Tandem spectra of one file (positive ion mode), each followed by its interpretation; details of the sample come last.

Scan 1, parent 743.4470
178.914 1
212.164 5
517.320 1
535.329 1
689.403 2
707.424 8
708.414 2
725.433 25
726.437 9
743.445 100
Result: Best ion formula, uncertain: C41H63N2O10+. Confidence 0.60. RT 7.3 min.
Assigned peaks: 212.164 C12H22NO2+ | 707.424 C41H59N2O8+ loss of 2 H2O | 725.433 C41H61N2O9+ loss of H2O | 743.445 C41H63N2O10+ (precursor)

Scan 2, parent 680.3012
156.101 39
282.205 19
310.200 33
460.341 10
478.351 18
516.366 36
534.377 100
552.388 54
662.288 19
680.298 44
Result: Precursor loses H2O to 662.288. By mass alone: 156.101 C8H14NO2+. Formula: undetermined. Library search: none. RT 8.6 min.

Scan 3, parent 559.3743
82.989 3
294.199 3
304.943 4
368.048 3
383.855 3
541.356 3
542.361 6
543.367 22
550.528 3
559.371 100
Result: Best ion formula, uncertain: C32H51N2O6+. A better scan would help confirm this. RT 6.8 min.

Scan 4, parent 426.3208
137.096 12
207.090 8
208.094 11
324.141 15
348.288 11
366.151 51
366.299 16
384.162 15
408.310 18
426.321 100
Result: C24H44NO5+; most likely C24H43NO5 as [M+H]+. No structure assigned. RT 6.8 min.

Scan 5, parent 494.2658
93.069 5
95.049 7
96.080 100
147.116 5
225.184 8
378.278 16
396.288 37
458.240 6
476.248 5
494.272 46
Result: Precursor loses H3PO4 to 396.288. By mass alone: 96.080 C6H10N+, 95.049 C6H7O+. Formula: undetermined. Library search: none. RT 6.9 min.

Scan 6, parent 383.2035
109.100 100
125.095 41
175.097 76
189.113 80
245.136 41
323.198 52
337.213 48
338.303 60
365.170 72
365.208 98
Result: By mass alone: 125.095 C8H13O+, 109.100 C8H13+. Formula: undetermined. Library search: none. RT 8.2 min.

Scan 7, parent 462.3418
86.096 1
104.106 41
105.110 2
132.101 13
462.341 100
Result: Tentatively LDGCC 14:0, CCCCCCCCCCCCCC(=O)OCC(O)COC(OCC[N+](C)(C)C)C(=O)[O-] or a related isomer (C24H47NO7, [M+H]+). Confidence 0.63. RT 8.7 min.
Structure candidates for C24H47NO7 [M+H]+, most likely first: LDGCC 14:0, CCCCCCCCCCCCCC(=O)OCC(O)COC(OCC[N+](C)(C)C)C(=O)[O-] (63%) | none of these (37%)
Assigned peaks: 104.106 C5H14NO+ | 132.101 C6H14NO2+ | 462.341 C24H48NO7+ (precursor)

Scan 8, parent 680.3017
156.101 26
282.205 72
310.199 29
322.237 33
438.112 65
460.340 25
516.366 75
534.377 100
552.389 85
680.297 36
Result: By mass alone: 156.101 C8H14NO2+. Formula: undetermined. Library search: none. RT 8.1 min.

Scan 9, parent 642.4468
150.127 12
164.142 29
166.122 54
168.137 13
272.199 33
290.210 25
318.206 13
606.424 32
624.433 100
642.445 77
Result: Best ion formula, uncertain: C37H60N3O6+. Confidence 0.80. RT 7.6 min.
Assigned peaks: 150.127 C10H16N+ | 164.142 C11H18N+ | 166.122 C10H16NO+ | 168.137 C10H18NO+ | 272.199 C18H26NO+ | 290.210 C18H28NO2+ | 318.206 C19H28NO3+ | 606.424 C37H56N3O4+ loss of 2 H2O | 624.433 C37H58N3O5+ loss of H2O | 642.445 C37H60N3O6+ (precursor)

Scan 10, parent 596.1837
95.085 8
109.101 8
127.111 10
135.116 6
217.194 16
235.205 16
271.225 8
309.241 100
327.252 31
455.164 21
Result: Precursor loses C2H8NO4P to 455.164. By mass alone: 135.116 C10H15+, 127.111 C8H15O+, 109.101 C8H13+, 95.085 C7H11+. Formula: undetermined. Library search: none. RT 8.0 min.

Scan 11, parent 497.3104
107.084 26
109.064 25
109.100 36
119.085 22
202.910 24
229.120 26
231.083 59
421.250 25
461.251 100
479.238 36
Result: Best ion formula, uncertain: C27H45O8+. A better scan would help confirm this. RT 8.6 min.

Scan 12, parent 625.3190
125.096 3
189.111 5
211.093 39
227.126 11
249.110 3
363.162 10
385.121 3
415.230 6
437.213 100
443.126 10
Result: Best ion formula, uncertain: C30H50NaO12+. RT 8.5 min.
Assigned peaks: 189.111 C9H17O4+ | 211.093 C9H16NaO4+ | 227.126 C12H19O4+ | 363.162 C14H28NaO9+ | 415.230 C21H35O8+ | 437.213 C21H34NaO8+

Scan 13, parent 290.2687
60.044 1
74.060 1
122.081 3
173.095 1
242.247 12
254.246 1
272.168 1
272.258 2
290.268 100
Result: Tentatively N,N-bis(2-hydroxyethyl)dodecan-1-amine oxide, CCCCCCCCCCCC[N+]([O-])(CCO)CCO or a related isomer (C16H35NO3, [M+H]+). Likely class: Organonitrogen compounds. Confidence 0.65. RT 7.5 min.
Structure candidates for C16H35NO3 [M+H]+, most likely first: N,N-bis(2-hydroxyethyl)dodecan-1-amine oxide, CCCCCCCCCCCC[N+]([O-])(CCO)CCO (65%) | none of these (35%)
Assigned peaks: 60.044 C2H6NO+ | 74.060 C3H8NO+ | 122.081 C4H12NO3+ | 242.247 C15H32NO+ loss of CH4O2 | 254.246 C16H32NO+ loss of 2 H2O | 272.258 C16H34NO2+ loss of H2O | 290.268 C16H36NO3+ (precursor)

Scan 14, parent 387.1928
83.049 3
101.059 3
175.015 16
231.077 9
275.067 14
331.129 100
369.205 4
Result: Precursor loses C4H8 to 331.129. Ranked ion formulas (unconfirmed): C19H32O6P+, score 0.62; C24H28NaO3+, score 0.11. The first would be C19H31O6P as [M+H]+. Under C19H32O6P+: main product ions: 331.129 C15H24O6P+, 275.067 C11H16O6P+, 231.077 C10H16O4P+, 175.015 C6H8O4P+. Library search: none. RT 8.4 min.

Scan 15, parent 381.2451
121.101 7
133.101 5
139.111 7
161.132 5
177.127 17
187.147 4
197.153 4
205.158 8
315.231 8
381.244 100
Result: Ranked ion formulas (unconfirmed): C22H37O3S+, score 0.63. Under C22H37O3S+: peaks explained: 315.231 C21H31O2+, 205.158 C14H21O+, 197.153 C12H21O2+, 187.147 C14H19+, 177.127 C12H17O+, 161.132 C12H17+, 139.111 C9H15O+, 133.101 C10H13+, 121.101 C9H13+. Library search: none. RT 6.9 min.

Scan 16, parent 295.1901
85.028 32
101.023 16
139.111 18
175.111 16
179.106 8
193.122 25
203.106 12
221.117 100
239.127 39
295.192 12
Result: C17H27O4+; most likely C17H26O4 as [M+H]+. No structure assigned. Confidence 0.87. RT 8.5 min.
Assigned peaks: 85.028 C4H5O2+ | 101.023 C4H5O3+ | 139.111 C9H15O+ | 175.111 C12H15O+ | 179.106 C11H15O2+ | 193.122 C12H17O2+ | 221.117 C13H17O3+ loss of C4H10O | 239.127 C13H19O4+ loss of C4H8 | 295.192 C17H27O4+ (precursor)

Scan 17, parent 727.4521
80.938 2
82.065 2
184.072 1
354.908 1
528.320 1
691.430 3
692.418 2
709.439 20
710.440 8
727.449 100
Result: C41H63N2O9+; most likely C41H62N2O9 as [M+H]+. No structure assigned. Confidence 0.72. RT 7.4 min.
Assigned peaks: 82.065 C5H8N+ | 691.430 C41H59N2O7+ loss of 2 H2O | 709.439 C41H61N2O8+ loss of H2O | 727.449 C41H63N2O9+ (precursor)

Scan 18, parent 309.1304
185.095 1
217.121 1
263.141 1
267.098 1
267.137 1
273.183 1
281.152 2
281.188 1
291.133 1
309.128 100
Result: Reads as calcium adduct ion (CaC14H25N2OS+). Confidence 0.53. RT 7.6 min.

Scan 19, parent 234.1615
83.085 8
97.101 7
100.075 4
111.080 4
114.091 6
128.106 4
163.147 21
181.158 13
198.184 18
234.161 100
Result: Best ion formula, uncertain: C12H25ClNO+. Confidence 0.79. RT 8.7 min.
Assigned peaks: 83.085 C6H11+ | 97.101 C7H13+ | 100.075 C5H10NO+ | 111.080 C7H11O+ | 114.091 C6H12NO+ | 128.106 C7H14NO+ | 198.184 C12H24NO+ loss of HCl | 234.161 C12H25ClNO+ (precursor)

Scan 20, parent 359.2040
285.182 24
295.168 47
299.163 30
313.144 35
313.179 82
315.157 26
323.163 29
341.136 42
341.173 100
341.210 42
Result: Reads as calcium adduct ion (CaC16H35N2O2S+). Confidence 0.61. RT 6.6 min.

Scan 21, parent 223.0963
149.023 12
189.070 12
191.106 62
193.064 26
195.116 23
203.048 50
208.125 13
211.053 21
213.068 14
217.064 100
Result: Ion formula C12H15O4+; adduct and structure open. A better scan would help confirm this. RT 7.7 min.

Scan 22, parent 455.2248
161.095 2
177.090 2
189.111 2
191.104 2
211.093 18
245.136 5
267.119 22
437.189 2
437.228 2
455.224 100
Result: Best ion formula, uncertain: C21H36NaO9+. Confidence 0.83. RT 6.8 min.
Assigned peaks: 161.095 C11H13O+ | 177.090 C11H13O2+ | 189.111 C9H17O4+ | 211.093 C9H16NaO4+ | 245.136 C12H21O5+ | 267.119 C12H20NaO5+ | 455.224 C21H36NaO9+ (precursor)

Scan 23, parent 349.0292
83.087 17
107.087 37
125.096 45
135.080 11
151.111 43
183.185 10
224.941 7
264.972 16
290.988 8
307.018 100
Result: Precursor loses C2H2O to 307.018. By mass alone: 125.096 C8H13O+. Formula: undetermined. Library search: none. RT 8.4 min.

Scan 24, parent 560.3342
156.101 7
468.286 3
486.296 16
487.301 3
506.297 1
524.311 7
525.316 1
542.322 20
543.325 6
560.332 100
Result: Precursor loses H2O to 542.322, 2 H2O to 524.311. By mass alone: 156.101 C8H14NO2+. Formula: undetermined. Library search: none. RT 6.7 min.

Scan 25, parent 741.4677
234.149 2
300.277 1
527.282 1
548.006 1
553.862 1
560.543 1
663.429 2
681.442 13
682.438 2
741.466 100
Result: Best ion formula, uncertain: C45H66NaO7+. A better scan would help confirm this. RT 7.9 min.

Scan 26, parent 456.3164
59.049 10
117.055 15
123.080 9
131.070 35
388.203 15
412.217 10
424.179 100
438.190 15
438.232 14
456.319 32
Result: Ion formula C21H46NO9+; adduct and structure open. A better scan would help confirm this. RT 6.6 min.

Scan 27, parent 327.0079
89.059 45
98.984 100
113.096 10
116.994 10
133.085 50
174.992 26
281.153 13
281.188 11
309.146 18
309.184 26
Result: C9H19Cl3O4P+; most likely C9H18Cl3O4P as [M+H]+. No structure assigned. RT 8.2 min.

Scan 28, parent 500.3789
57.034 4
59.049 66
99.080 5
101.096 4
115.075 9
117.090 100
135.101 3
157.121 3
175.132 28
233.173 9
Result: Likely PPG (8), CC(O)COC(C)COC(C)COC(C)COC(C)COC(C)COC(C)COC(C)CO (C24H50O9, [M+NH4]+). Likely class: Organooxygen compounds. Confidence 0.71. RT 7.2 min.
Structure candidates for C24H50O9 [M+NH4]+, most likely first: PPG (8), CC(O)COC(C)COC(C)COC(C)COC(C)COC(C)COC(C)COC(C)CO (71%) | CC(O)COC(C)COC(C)COC(C)COCC(C)OCC(C)OCC(C)OCC(C)O (6%) | none of these (23%)
Assigned peaks: 57.034 C3H5O+ | 59.049 C3H7O+ | 99.080 C6H11O+ | 115.075 C6H11O2+ | 117.090 C6H13O2+ | 175.132 C9H19O3+ | 233.173 C12H25O4+

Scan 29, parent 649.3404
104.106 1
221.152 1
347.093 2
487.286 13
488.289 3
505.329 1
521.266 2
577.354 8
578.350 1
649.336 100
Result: C29H54NaO14+; most likely C29H54O14 as [M+Na]+. No structure assigned. Likely class: Glycerolipids. Confidence 0.93. RT 8.6 min.
Assigned peaks: 221.152 C14H21O2+ | 347.093 C12H20NaO10+ | 487.286 C23H44NaO9+ | 649.336 C29H54NaO14+ (precursor)

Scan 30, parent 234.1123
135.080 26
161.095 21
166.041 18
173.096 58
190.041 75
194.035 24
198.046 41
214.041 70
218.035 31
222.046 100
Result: Ion formula C13H16NO3+; adduct and structure open. A better scan would help confirm this. RT 7.0 min.

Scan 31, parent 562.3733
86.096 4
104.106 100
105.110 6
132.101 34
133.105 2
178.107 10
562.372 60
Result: Tentatively LDGCC 22:6, CCC=CCC=CCC=CCC=CCC=CCC=CCCC(=O)OCC(O)COC(OCC[N+](C)(C)C)C(=O)[O-] or a related isomer (C32H51NO7, [M+H]+). Confidence 0.65. RT 8.9 min.
Structure candidates for C32H51NO7 [M+H]+, most likely first: LDGCC 22:6, CCC=CCC=CCC=CCC=CCC=CCC=CCCC(=O)OCC(O)COC(OCC[N+](C)(C)C)C(=O)[O-] (65%) | CCC=CCC=CCC=CCC=CCC=CCC=CCCC(=O)OC(CO)COC(OCC[N+](C)(C)C)C(=O)[O-] (in silico) (3%) | none of these (32%)
Assigned peaks: 104.106 C5H14NO+ | 132.101 C6H14NO2+ | 178.107 C7H16NO4+ | 562.372 C32H52NO7+ (precursor)

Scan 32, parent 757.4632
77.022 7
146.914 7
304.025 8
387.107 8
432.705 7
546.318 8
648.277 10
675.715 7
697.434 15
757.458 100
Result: Best ion formula, uncertain: C42H65N2O10+. A better scan would help confirm this. RT 8.0 min.

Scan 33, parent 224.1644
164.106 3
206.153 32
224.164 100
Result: C13H22NO2+; most likely C13H21NO2 as [M+H]+. No structure assigned. Confidence 0.87. RT 7.0 min.
Assigned peaks: 164.106 C10H14NO+ loss of C3H8O | 206.153 C13H20NO+ loss of H2O | 224.164 C13H22NO2+ (precursor)

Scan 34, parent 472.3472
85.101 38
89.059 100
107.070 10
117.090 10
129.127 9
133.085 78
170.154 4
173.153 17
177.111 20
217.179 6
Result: Tentatively CCCCCCOCCOCCOCCOCCOCCOCCOCCOCCO (C22H46O9, [M+NH4]+). Likely class: Organooxygen compounds. Confidence 0.59. RT 7.4 min.
Structure candidates for C22H46O9 [M+NH4]+, most likely first: CCCCCCOCCOCCOCCOCCOCCOCCOCCOCCO (59%) | CCC(C)CCOCCOCCOCCOCCOCCOCCOCCOCCO (8%) | none of these (33%)
Assigned peaks: 85.101 C6H13+ | 89.059 C4H9O2+ | 107.070 C4H11O3+ | 117.090 C6H13O2+ | 129.127 C8H17O+ | 133.085 C6H13O3+ | 173.153 C10H21O2+ | 177.111 C8H17O4+ | 217.179 C12H25O3+

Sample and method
Source given for the study: environmental samples
Acquired on: LTQ Orbitrap Elite
Material: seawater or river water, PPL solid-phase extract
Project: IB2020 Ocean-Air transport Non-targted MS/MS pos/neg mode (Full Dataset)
